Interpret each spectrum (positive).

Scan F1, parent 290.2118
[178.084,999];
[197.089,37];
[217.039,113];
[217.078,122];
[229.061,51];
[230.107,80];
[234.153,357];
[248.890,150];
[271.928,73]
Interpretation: The ion is C18H28NO2+. This scan alone may not settle the call. Much of the strong signal is not assigned to this ion. RT = 367 s

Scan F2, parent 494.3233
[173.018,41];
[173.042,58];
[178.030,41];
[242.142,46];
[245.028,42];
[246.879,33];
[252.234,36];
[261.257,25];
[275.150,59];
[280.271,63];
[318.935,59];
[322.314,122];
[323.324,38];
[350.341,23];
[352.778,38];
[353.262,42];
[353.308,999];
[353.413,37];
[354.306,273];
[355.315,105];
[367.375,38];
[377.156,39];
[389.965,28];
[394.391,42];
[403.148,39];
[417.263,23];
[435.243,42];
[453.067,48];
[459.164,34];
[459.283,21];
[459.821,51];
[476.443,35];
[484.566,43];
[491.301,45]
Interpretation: The ion is C24H49NO7P+. RT = 420 s

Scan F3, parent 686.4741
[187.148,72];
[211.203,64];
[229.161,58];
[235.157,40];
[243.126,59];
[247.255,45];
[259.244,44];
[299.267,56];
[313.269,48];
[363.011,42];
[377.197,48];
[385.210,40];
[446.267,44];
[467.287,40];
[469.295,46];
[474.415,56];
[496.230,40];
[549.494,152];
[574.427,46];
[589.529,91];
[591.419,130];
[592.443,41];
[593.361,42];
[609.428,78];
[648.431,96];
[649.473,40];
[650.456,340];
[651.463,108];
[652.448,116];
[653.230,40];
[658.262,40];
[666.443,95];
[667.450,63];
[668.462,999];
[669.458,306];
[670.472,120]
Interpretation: Ion formula probably C35H70NNaO8P+. This ion alone may not settle the call. RT = 466 s

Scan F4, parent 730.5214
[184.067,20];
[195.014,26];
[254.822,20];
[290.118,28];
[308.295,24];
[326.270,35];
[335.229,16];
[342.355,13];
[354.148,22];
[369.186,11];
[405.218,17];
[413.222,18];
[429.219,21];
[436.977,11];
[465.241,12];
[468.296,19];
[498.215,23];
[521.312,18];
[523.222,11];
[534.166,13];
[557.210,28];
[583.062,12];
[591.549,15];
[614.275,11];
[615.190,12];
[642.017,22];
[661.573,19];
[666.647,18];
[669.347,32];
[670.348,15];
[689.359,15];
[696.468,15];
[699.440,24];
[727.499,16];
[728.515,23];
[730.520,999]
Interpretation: Ion formula probably C41H73NNaO8+. This ion alone may not settle the call. RT = 497 s

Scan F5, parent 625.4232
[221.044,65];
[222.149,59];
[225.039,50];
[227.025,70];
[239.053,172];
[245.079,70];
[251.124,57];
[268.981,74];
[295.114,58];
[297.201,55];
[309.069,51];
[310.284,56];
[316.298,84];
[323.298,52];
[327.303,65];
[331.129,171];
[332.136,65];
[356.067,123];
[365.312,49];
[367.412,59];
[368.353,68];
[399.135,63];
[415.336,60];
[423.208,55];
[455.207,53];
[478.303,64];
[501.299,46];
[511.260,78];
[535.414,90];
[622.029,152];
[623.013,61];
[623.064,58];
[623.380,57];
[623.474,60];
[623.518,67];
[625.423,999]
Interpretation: Ion formula probably C40H58NaO4+. This ion alone may not settle the call. RT = 607 s

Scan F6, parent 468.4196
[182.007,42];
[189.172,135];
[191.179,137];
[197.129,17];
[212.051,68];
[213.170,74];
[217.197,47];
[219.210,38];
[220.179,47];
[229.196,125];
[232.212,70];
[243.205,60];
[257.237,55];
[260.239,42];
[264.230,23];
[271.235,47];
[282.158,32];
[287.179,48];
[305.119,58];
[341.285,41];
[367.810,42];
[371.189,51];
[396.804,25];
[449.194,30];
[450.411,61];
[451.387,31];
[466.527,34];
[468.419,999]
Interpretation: Ion formula probably C32H54NO+. RT = 616 s

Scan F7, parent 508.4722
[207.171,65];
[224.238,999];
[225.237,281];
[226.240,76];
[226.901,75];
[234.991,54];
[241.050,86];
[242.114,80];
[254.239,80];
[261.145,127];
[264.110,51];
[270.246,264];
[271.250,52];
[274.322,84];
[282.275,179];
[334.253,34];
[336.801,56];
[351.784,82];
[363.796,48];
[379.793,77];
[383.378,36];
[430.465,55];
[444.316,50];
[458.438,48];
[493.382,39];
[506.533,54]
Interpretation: A weak lead: Cer 32:2;O2, C32H61NO3, [M+H]+. RT = 632 s.
Peak formulas, by exact mass: m/z 224.238 C15H30N+

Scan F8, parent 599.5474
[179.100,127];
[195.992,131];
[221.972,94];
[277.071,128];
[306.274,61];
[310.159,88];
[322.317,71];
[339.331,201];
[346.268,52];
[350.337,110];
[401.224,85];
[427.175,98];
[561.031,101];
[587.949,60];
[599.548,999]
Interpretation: Ion formula probably C37H72N2NaO2+. This ion alone may not settle the call. RT = 643 s

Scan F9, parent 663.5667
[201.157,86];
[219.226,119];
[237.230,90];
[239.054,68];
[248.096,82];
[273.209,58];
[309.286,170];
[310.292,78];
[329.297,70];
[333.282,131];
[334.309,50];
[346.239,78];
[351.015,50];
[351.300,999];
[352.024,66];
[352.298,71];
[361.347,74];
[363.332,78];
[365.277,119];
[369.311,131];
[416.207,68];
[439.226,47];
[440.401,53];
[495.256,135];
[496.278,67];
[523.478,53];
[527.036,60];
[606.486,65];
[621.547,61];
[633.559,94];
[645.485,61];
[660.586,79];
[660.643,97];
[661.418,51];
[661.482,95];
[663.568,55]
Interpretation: Ion formula probably C40H75N2O5+. Likely class: Carboxylic acids and derivatives. RT = 662 s.
Peak formulas, by exact mass: m/z 334.309 C22H40NO+; m/z 346.239 C21H32NO3+; m/z 351.300 C21H39N2O2+; m/z 352.298 C25H38N+; m/z 361.347 C25H45O+; m/z 369.311 C21H41N2O3+; m/z 621.547 C39H73O5+; m/z 633.559 C39H73N2O4+; m/z 663.568 C40H75N2O5+ (precursor)

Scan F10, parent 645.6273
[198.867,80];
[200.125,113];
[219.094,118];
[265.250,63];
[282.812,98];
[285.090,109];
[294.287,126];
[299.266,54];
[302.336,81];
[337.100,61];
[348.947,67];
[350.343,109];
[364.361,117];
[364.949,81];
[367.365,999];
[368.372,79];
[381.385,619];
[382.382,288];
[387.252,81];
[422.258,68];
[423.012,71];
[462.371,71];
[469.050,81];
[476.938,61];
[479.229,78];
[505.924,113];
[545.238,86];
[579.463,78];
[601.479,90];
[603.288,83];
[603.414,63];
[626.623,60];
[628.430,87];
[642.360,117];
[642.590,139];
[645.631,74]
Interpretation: Ion formula probably C42H81N2O2+. RT = 724 s

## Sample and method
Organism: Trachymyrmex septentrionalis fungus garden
MS platform: maXis
Material: fungus garden
Extract: dichloromethane/methanol
Method: C18 reversed phase, ESI, maXis Q-TOF
Study: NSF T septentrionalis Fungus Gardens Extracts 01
